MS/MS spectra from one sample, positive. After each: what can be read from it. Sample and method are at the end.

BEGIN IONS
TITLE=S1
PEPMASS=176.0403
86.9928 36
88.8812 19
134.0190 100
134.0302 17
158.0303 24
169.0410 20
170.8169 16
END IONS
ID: Losses from the precursor: H2O to 158.0303, C2H2O to 134.0302. Formula: undetermined. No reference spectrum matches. Retention 537 s. Collision energy 50.

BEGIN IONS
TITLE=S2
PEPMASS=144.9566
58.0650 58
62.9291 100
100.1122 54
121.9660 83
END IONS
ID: Reads as inorganic or metal-containing ion. Estimated probability 0.80. The spectrum may be mixed. Retention 534 s. Collision energy 50.

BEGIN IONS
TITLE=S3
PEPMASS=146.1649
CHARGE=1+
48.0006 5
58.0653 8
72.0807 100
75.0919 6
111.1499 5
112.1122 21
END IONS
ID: Likely spermidine, NCCCCNCCCN (C7H19N3, [M+H]+). Estimated probability 0.90. Retention 537 s. Collision energy 50.
Possible structures for C7H19N3 [M+H]+ (probability): 90% spermidine, NCCCCNCCCN | 10% other
Peaks: m/z 75.0919 C3H11N2+ | m/z 72.0807 C4H10N+ (*CCCCN) | m/z 58.0653 C3H8N+

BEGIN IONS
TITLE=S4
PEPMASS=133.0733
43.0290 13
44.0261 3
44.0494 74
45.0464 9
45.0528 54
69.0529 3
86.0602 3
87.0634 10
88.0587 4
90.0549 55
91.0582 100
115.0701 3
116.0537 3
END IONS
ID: Formula: undetermined. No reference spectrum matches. The spectrum may be mixed. Retention 536 s. Collision energy 50.

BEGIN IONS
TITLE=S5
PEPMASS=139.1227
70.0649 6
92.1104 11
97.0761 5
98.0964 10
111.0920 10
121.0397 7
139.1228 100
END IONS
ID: Ion formula C8H15N2+; adduct and structure open. Estimated probability 0.99. Retention 535 s. Collision energy 50.
Peaks: m/z 139.1228 C8H15N2+ (precursor) | m/z 111.0920 C6H11N2+ | m/z 98.0964 C6H12N+ | m/z 97.0761 C5H9N2+ | m/z 70.0649 C4H8N+

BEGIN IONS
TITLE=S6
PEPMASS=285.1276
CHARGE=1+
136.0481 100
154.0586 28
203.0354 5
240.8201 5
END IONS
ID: Tentatively Creatine, CN(CC(=O)O)C(=N)N (C4H9N3O2, [2M+Na]+). Likely class: Carboxylic acids and derivatives. This ion alone may not settle the call. Estimated probability 0.68. Retention 533 s. Collision energy 50.
Peaks: m/z 154.0586 C4H9N3NaO2+ | m/z 136.0481 C4H7N3NaO+

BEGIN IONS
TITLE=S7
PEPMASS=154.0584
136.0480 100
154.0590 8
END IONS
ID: Ion C4H9N3NaO2+, likely [M+Na]+ of C4H9N3O2; structure open. Likely class: Carboxylic acids and derivatives. Estimated probability 0.83. Retention 537 s. Collision energy 50.
Possible structures for C4H9N3O2 [M+Na]+ (probability): 37% Creatine, CN(CC(=O)O)C(=N)N | 63% other
Peaks: m/z 154.0590 C4H9N3NaO2+ (precursor) | m/z 136.0480 C4H7N3NaO+

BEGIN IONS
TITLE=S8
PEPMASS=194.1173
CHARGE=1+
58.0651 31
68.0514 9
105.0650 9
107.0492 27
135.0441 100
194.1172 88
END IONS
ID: Losses from the precursor: C3H9N to 135.0441. Formula: undetermined. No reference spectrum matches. Retention 534 s. Collision energy 50.

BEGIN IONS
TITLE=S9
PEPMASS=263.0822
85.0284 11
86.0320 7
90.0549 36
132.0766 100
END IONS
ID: Best ion formula, uncertain: C8H20KN2O3S+. This ion alone may not settle the call. The spectrum may be mixed. Retention 537 s. Collision energy 50.

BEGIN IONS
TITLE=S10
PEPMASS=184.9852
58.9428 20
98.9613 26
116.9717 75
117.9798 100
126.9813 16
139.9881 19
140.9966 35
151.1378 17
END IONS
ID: Reads as inorganic or metal-containing ion. Estimated probability 0.80. Retention 537 s. Collision energy 50.

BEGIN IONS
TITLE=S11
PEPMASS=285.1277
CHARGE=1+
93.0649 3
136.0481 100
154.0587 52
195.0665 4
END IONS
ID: Tentatively Creatine, CN(CC(=O)O)C(=N)N (C4H9N3O2, [2M+Na]+). Likely class: Carboxylic acids and derivatives. This ion alone may not settle the call. Estimated probability 0.69. Retention 538 s. Collision energy 50.
Peaks: m/z 154.0587 C4H9N3NaO2+ | m/z 136.0481 C4H7N3NaO+

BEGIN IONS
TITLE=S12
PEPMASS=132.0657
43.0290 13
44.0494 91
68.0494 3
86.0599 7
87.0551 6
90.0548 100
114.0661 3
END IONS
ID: Tentatively N-acetylalanine, CC(=O)NC(C)C(=O)O (C5H9NO3, [M+H]+). Likely class: Carboxylic acids and derivatives. A better scan would help confirm this. Estimated probability 0.55. The spectrum may be mixed. Retention 536 s. Collision energy 50.
Possible structures for C5H9NO3 [M+H]+ (probability): 55% N-acetylalanine, CC(=O)NC(C)C(=O)O | 45% other
Peaks: m/z 90.0548 C3H8NO2+ | m/z 86.0599 C4H8NO+ | m/z 44.0494 C2H6N+

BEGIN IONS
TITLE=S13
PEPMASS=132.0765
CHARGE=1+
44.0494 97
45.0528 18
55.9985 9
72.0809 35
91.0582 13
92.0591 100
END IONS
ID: Ion C4H10N3O2+, likely [M+H]+ of C4H9N3O2; structure open. Retention 533 s. Collision energy 50.

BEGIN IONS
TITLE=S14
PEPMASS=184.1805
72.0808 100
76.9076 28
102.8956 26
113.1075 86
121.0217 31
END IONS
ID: Ion C10H22N3+, likely [M+H]+ of C10H21N3; structure open. Estimated probability 0.79. Retention 533 s. Collision energy 50.
Peaks: m/z 113.1075 C6H13N2+ | m/z 72.0808 C4H10N+

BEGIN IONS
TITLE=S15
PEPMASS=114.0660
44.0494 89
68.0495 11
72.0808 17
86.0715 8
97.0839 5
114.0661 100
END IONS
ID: Likely Creatinine, CN1CC(=O)NC1=N (C4H7N3O, [M+H]+). Likely class: Carboxylic acids and derivatives. Estimated probability 0.85. Retention 533 s. Collision energy 50.
Possible structures for C4H7N3O [M+H]+ (probability): 85% Creatinine, CN1CC(=O)NC1=N | 15% other
Peaks: m/z 114.0661 C4H8N3O+ (precursor) | m/z 86.0715 C3H8N3+ | m/z 44.0494 C2H6N+

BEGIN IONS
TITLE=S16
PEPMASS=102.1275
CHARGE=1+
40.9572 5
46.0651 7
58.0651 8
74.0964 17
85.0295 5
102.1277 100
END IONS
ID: Ion C6H16N+, likely [M+H]+ of C6H15N; structure open. Likely class: Organonitrogen compounds. Estimated probability 0.84. Retention 533 s. Collision energy 50.
Possible structures for C6H15N [M+H]+ (probability): 41% Triethylamine, CCN(CC)CC | 18% hexylamine, CCCCCCN | 5% methanidyl(pentan-2-yl)azanium, [CH2-][NH2+]C(C)CCC | 36% other
Peaks: m/z 102.1277 C6H16N+ (precursor) | m/z 74.0964 C4H12N+ | m/z 58.0651 C3H8N+ | m/z 46.0651 C2H8N+

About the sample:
Species: Homo sapiens (uninfected)
Instrument: Thermo Orbitrap Exploris 240
Material: red blood cells
Time: 12 h
Health: uninfected
Treatment: vehicle (DMSO)
Sample: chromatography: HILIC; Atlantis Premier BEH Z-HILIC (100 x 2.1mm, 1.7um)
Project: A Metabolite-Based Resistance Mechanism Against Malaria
